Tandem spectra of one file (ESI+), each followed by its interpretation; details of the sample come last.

{"spectrum": "S1", "parent_mz": 635.3758, "ms2": [[57.071,1898,"C4H9+"],[59.050,718,"C3H7O+"],[71.086,1881,"C5H11+"],[73.029,404,"C3H5O2+"],[73.065,640,"C4H9O+"],[83.086,398],[85.102,1896,"C6H13+"],[87.045,743,"C4H7O2+"],[89.060,4909,"C4H9O2+"],[98.985,660,"C2H4KO2+"],[105.034,512,"C7H5O+"],[113.060,1011,"C6H9O2+"],[125.000,9999,"C4H6KO2+"],[126.004,300],[133.086,1139],[169.026,2265,"C6H10KO3+"],[244.263,821],[633.417,685]]}
Call: Tentatively CCCCCCCCCCCC(=O)OCCOCCOCCOCCOCCOCCOCCOCCOCCO or a related isomer (C30H60O11, [M+K]+). Another ion of the same compound would help confirm this. Retention 1505 s.

{"spectrum": "S2", "parent_mz": 509.3679, "ms2": [[57.034,649,"C3H5O+"],[57.071,816,"C4H9+"],[59.050,3830,"C3H7O+"],[71.086,882,"C5H11+"],[73.029,362],[85.102,724,"C6H13+"],[87.045,1398,"C4H7O2+"],[89.060,3933,"C4H9O2+"],[95.086,345],[99.081,341],[105.034,380],[113.060,372],[115.076,438,"C6H11O2+"],[117.091,825,"C6H13O2+"],[133.086,1077],[227.200,9999,"C14H27O2+"],[228.204,1656]]}
Call: Tentative composition C26H53O9+. Retention 1505 s.

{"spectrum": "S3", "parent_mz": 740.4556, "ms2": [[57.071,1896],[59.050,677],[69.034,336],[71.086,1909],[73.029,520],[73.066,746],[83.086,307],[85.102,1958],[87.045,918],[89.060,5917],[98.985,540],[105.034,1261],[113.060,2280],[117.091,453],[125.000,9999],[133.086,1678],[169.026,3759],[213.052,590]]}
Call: By mass alone: 89.060 C4H9O2+, 87.045 C4H7O2+, 85.102 C6H13+, 73.029 C3H5O2+, 71.086 C5H11+, 59.050 C3H7O+, 57.071 C4H9+. Candidate ion formulas, none certain: C37H67NNaO12+ (98% of fragment height). Retention 1506 s.

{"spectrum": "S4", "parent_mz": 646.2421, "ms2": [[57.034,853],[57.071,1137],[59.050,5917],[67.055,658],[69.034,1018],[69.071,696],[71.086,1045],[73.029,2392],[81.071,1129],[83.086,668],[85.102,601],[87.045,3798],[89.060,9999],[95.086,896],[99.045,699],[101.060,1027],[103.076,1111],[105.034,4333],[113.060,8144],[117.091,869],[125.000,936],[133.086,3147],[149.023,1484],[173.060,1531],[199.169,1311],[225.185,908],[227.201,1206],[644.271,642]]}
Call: By mass alone: 89.060 C4H9O2+, 87.045 C4H7O2+, 85.102 C6H13+, 83.086 C6H11+, 81.071 C6H9+, 73.029 C3H5O2+, 71.086 C5H11+, 69.071 C5H9+, 67.055 C5H7+, 59.050 C3H7O+, 57.071 C4H9+, 57.034 C3H5O+. Candidate ion formulas, none certain: C39H36NO8+ (97% of fragment height). Retention 1506 s.

{"spectrum": "S5", "parent_mz": 737.4445, "ms2": [[57.034,450,"C3H5O+"],[57.071,746,"C4H9+"],[59.050,2556,"C3H7O+"],[67.055,460,"C5H7+"],[69.034,1382,"C4H5O+"],[69.071,402,"C5H9+"],[71.086,655,"C5H11+"],[73.029,1517,"C3H5O2+"],[81.071,685,"C6H9+"],[87.045,2124,"C4H7O2+"],[89.060,7157,"C4H9O2+"],[95.050,399],[95.086,633,"C7H11+"],[98.985,1274,"C2H4KO2+"],[101.060,567,"C5H9O2+"],[105.034,5151,"C7H5O+"],[113.060,9999,"C6H9O2+"],[114.063,635],[117.091,388],[119.086,863,"C9H11+"],[125.000,1496,"C4H6KO2+"],[133.086,2159],[149.023,1830],[167.070,424,"C9H11O3+"],[169.026,449,"C6H10KO3+"],[169.101,488],[173.060,1725],[175.075,866,"C11H11O2+"]]}
Call: Tentatively CCCCCCCCCCCC(=O)OCCOCCOCCOCCOCCOCCOCCOCCOCCOCCOCCOC or a related isomer (C35H70O13, [M+K]+). Another ion of the same compound would help confirm this. Retention 1507 s.

{"spectrum": "S6", "parent_mz": 649.3929, "ms2": [[57.034,851,"C3H5O+"],[57.071,1373,"C4H9+"],[59.050,5371,"C3H7O+"],[67.055,646,"C5H7+"],[69.034,897,"C4H5O+"],[69.071,856,"C5H9+"],[71.086,932,"C5H11+"],[73.029,2507,"C3H5O2+"],[81.071,1490,"C6H9+"],[83.086,1210,"C6H11+"],[87.045,3693,"C4H7O2+"],[89.060,9999,"C4H9O2+"],[95.086,1444,"C7H11+"],[99.081,704,"C6H11O+"],[101.060,892,"C5H9O2+"],[103.076,742,"C5H11O2+"],[105.034,4052,"C7H5O+"],[113.060,7284,"C6H9O2+"],[117.091,844,"C6H13O2+"],[125.000,7514,"C4H6KO2+"],[133.086,3288],[149.023,924],[155.143,1297,"C10H19O+"],[169.026,2344,"C6H10KO3+"],[173.060,1446],[175.075,863,"C11H11O2+"],[199.169,928,"C12H23O2+"],[244.263,659]]}
Call: C31H62KO11+; most likely C31H62O11 as [M+K]+. No structure assigned. Another ion of the same compound would help confirm this. Retention 1508 s.

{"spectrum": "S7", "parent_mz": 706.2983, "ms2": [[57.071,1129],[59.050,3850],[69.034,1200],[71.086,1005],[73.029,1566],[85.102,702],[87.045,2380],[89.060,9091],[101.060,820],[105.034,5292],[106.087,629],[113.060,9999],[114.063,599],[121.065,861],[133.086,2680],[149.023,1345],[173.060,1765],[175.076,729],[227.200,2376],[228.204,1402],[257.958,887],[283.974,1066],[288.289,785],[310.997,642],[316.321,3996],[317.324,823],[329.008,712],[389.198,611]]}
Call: By mass alone: 106.087 C4H12NO2+, 89.060 C4H9O2+, 87.045 C4H7O2+, 85.102 C6H13+, 73.029 C3H5O2+, 71.086 C5H11+, 59.050 C3H7O+, 57.071 C4H9+. Retention 1509 s.

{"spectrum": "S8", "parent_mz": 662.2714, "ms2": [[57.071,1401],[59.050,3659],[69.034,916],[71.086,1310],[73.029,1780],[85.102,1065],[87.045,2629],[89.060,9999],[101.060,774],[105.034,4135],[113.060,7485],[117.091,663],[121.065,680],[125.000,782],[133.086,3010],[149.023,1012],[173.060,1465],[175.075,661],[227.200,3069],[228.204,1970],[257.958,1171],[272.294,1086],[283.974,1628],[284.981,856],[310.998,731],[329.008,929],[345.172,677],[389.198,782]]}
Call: By mass alone: 89.060 C4H9O2+, 87.045 C4H7O2+, 85.102 C6H13+, 73.029 C3H5O2+, 71.086 C5H11+, 59.050 C3H7O+, 57.071 C4H9+. Retention 1509 s.

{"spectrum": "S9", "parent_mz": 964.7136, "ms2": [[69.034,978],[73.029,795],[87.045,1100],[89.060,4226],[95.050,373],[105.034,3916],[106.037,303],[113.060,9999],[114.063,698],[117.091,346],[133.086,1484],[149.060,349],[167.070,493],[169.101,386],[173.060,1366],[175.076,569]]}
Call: By mass alone: 89.060 C4H9O2+, 87.045 C4H7O2+, 73.029 C3H5O2+. Retention 1510 s.

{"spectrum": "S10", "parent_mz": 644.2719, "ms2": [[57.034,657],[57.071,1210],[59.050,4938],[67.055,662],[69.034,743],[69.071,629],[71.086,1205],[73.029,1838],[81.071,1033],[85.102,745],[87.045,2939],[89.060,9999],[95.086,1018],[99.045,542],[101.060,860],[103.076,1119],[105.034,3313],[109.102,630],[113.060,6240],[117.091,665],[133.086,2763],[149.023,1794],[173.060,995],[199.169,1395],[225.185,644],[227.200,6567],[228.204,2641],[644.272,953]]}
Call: By mass alone: 89.060 C4H9O2+, 87.045 C4H7O2+, 85.102 C6H13+, 81.071 C6H9+, 73.029 C3H5O2+, 71.086 C5H11+, 69.071 C5H9+, 67.055 C5H7+, 59.050 C3H7O+, 57.071 C4H9+, 57.034 C3H5O+. Candidate ion formulas, none certain: C26H46NO17+ (95% of fragment height). Retention 1511 s.

{"spectrum": "S11", "parent_mz": 570.4213, "ms2": [[57.071,456,"C4H9+"],[59.050,454,"C3H7O+"],[71.086,528,"C5H11+"],[85.102,427,"C6H13+"],[87.045,480,"C4H7O2+"],[89.060,3676,"C4H9O2+"],[95.086,385],[133.086,972],[199.169,7919,"C12H23O2+"],[200.173,1147],[227.200,9999,"C14H27O2+"],[228.204,2488],[427.302,422],[489.339,2431,"C26H49O8+ (C2H11NO2 lost)"],[490.342,825]]}
Call: C28H60NO10+; most likely C28H56O10 as [M+NH4]+. No structure assigned. Retention 1511 s.
Chance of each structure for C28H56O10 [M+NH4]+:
  CCCCCCCCCCCC(=O)OCCOCCOCCOCCOCCOCCOCCOCCO: 0.33
  other: 0.67

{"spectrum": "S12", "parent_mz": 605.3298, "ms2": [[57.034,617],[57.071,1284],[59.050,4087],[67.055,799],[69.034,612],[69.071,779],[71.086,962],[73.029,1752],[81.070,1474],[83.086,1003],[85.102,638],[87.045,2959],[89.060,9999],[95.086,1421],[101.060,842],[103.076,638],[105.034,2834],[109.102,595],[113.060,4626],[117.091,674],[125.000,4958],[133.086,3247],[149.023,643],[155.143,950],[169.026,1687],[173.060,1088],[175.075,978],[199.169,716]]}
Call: By mass alone: 89.060 C4H9O2+, 87.045 C4H7O2+, 85.102 C6H13+, 83.086 C6H11+, 81.070 C6H9+, 73.029 C3H5O2+, 71.086 C5H11+, 69.071 C5H9+, 67.055 C5H7+, 59.050 C3H7O+, 57.071 C4H9+, 57.034 C3H5O+. Retention 1512 s.

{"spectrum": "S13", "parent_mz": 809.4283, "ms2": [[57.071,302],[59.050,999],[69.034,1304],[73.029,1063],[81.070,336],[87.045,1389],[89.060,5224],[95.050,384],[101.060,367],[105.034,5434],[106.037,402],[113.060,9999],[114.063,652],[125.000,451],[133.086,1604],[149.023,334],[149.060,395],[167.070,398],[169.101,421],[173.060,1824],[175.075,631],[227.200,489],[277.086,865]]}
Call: By mass alone: 89.060 C4H9O2+, 87.045 C4H7O2+, 73.029 C3H5O2+, 59.050 C3H7O+. Retention 1512 s.

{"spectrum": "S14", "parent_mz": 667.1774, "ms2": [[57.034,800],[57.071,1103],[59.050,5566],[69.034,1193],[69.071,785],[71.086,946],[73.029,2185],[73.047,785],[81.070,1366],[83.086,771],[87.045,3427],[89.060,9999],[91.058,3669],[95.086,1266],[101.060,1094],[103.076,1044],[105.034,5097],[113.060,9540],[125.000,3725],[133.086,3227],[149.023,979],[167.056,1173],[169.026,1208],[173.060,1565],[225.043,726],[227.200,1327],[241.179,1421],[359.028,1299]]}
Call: By mass alone: 89.060 C4H9O2+, 87.045 C4H7O2+, 83.086 C6H11+, 81.070 C6H9+, 73.029 C3H5O2+, 71.086 C5H11+, 69.071 C5H9+, 59.050 C3H7O+, 57.071 C4H9+, 57.034 C3H5O+. Retention 1512 s.

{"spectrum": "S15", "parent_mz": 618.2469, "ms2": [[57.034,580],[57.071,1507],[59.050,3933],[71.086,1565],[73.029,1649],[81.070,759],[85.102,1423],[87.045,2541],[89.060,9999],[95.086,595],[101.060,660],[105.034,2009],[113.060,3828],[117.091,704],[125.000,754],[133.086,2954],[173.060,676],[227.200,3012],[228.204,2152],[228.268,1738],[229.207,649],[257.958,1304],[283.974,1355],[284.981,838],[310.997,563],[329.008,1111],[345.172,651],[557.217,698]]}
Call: By mass alone: 89.060 C4H9O2+, 87.045 C4H7O2+, 85.102 C6H13+, 81.070 C6H9+, 73.029 C3H5O2+, 71.086 C5H11+, 59.050 C3H7O+, 57.071 C4H9+, 57.034 C3H5O+. Retention 1513 s.

{"spectrum": "S16", "parent_mz": 729.4991, "ms2": [[57.034,485,"C3H5O+"],[57.071,709,"C4H9+"],[59.050,3877,"C3H7O+"],[69.034,1227,"C4H5O+"],[69.071,469,"C5H9+"],[71.086,593,"C5H11+"],[73.029,1706,"C3H5O2+"],[81.071,710,"C6H9+"],[87.045,2568,"C4H7O2+"],[89.060,8295,"C4H9O2+"],[95.086,673,"C7H11+"],[101.060,781,"C5H9O2+"],[103.076,626,"C5H11O2+"],[105.034,4880,"C7H5O+"],[113.060,9999,"C6H9O2+"],[114.063,600],[115.076,490,"C6H11O2+"],[117.091,519,"C6H13O2+"],[125.000,568],[133.086,2479],[149.023,812],[169.101,537,"C13H13+"],[171.138,873,"C10H19O2+"],[173.060,1686],[175.076,665,"C11H11O2+"],[227.200,6777,"C14H27O2+"],[228.204,1010],[316.321,879]]}
Call: Tentatively CCCCCCCCCCCC(=O)OCCOCCOCCOCCOCCOCCOCCOCCOCCOCCOCCOCCO or a related isomer (C36H72O14, [M+H]+). Retention 1513 s.
Chance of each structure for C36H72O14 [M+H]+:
  CCCCCCCCCCCC(=O)OCCOCCOCCOCCOCCOCCOCCOCCOCCOCCOCCOCCO: 0.37
  other: 0.63

{"spectrum": "S17", "parent_mz": 605.3660, "ms2": [[57.034,829,"C3H5O+"],[57.071,1241,"C4H9+"],[59.050,4902,"C3H7O+"],[67.055,727,"C5H7+"],[69.034,647,"C4H5O+"],[69.071,724,"C5H9+"],[71.086,1016,"C5H11+"],[73.029,1664,"C3H5O2+"],[73.065,578,"C4H9O+"],[81.070,1251,"C6H9+"],[83.086,807,"C6H11+"],[85.102,623,"C6H13+"],[87.045,2783,"C4H7O2+"],[89.060,9999,"C4H9O2+"],[95.086,1203,"C7H11+"],[101.060,909,"C5H9O2+"],[103.076,804,"C5H11O2+"],[105.034,3125,"C7H5O+"],[109.102,583,"C8H13+"],[113.060,5292,"C6H9O2+"],[117.091,701,"C6H13O2+"],[125.000,4494,"C4H6KO2+"],[133.086,3132],[155.143,867,"C10H19O+"],[169.026,1401,"C6H10KO3+"],[173.060,1119],[175.075,911,"C11H11O2+"],[227.200,617,"C14H27O2+"]]}
Call: Tentatively CCCCCCCCCCCC(=O)OCCOCCOCCOCCOCCOCCOCCOCCOC or a related isomer (C29H58O10, [M+K]+). Another ion of the same compound would help confirm this. Retention 1517 s.

{"spectrum": "S18", "parent_mz": 514.3589, "ms2": [[73.029,874,"C3H5O2+"],[81.070,1442,"C6H9+"],[85.102,1187,"C6H13+"],[87.045,6762,"C4H7O2+"],[89.060,9999,"C4H9O2+"],[95.086,1288,"C7H11+"],[99.081,1883,"C6H11O+"],[101.060,871,"C5H9O2+"],[101.096,1131,"C6H13O+"],[105.034,1163,"C7H5O+"],[108.086,1205],[113.060,1774,"C6H9O2+"],[115.076,2600,"C6H11O2+"],[117.091,5537,"C6H13O2+"],[122.081,2020],[125.000,857],[133.086,3620],[149.023,1656],[157.122,1085,"C9H17O2+"],[171.138,1063,"C10H19O2+"],[175.133,1487,"C9H19O3+"],[199.169,1880,"C12H23O2+"],[227.201,2355,"C14H27O2+"],[284.982,840],[286.981,936],[329.007,815],[425.140,878],[512.193,3088]]}
Call: Tentative composition C24H52NO10+. This spectrum alone may not be enough to confirm it. Retention 1517 s.

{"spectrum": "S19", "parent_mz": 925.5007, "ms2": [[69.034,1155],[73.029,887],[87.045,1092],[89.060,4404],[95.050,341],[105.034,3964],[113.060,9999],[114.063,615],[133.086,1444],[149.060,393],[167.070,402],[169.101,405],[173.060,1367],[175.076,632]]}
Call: By mass alone: 89.060 C4H9O2+, 87.045 C4H7O2+, 73.029 C3H5O2+. Retention 1517 s.

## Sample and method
Organism or sample type: Theonella swinhoei
Mass spectrometer: Q Exactive
Study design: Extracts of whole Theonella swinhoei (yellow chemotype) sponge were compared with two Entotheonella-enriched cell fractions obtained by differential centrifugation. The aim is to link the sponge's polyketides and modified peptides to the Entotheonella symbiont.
Strain: yellow chemotype
Project: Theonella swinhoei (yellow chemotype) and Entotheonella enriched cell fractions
